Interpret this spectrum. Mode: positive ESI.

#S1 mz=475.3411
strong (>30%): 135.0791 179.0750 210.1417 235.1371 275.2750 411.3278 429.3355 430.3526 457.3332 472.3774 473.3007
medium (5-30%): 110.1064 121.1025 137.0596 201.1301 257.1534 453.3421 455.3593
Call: Ion formula probably C29H47O5+. Much of the strong signal is not assigned to this ion. Observed at 7.8 min.

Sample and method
Organism: Homo sapiens
Acquired on: maXis (Bruker Daltonics maXis series)
Preparation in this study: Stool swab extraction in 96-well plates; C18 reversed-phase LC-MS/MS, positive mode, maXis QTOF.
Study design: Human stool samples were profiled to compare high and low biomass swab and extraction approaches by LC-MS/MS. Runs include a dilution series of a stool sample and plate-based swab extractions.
Material: human stool
Dataset: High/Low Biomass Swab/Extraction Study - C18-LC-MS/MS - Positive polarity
